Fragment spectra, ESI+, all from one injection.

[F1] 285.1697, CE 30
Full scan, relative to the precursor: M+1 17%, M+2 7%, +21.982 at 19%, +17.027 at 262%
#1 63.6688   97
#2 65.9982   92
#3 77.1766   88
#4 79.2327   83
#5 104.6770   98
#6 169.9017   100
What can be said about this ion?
Best ion formula, uncertain: C15H25O5+. This scan alone may not settle the call. Much of the strong signal is not assigned to this ion. Retention time: 28.9 min.

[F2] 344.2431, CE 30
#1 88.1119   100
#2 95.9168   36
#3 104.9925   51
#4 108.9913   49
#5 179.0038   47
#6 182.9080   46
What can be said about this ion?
Best ion formula, uncertain: C18H34NO5+. This scan alone may not settle the call. Much of the strong signal is not assigned to this ion. The spectrum may be mixed. Retention time: 28.9 min.

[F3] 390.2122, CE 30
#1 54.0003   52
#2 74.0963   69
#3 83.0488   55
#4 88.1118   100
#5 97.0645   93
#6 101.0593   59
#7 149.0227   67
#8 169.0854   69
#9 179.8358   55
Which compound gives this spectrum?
Best ion formula, uncertain: C18H32NO8+. This scan alone may not settle the call. (p = 0.80) The spectrum may be mixed. Retention time: 28.9 min.

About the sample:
Organism: Caenorhabditis elegans
Instrument: Thermo Orbitrap ID-X Tribrid
Sample metadata: material: whole worms (day 1 adults); genotype: osm-8(dr170) ptr-23(dr180) double mutant; time: day 1 adult; medium: NGM plates with OP50, 51 mM NaCl; method: positive mode lipidomics, C18; chromatography: Reversed phase; Thermo Accucore Vanquish C18+ UHPLC (100 x 2.1mm, 1.5um)
Study: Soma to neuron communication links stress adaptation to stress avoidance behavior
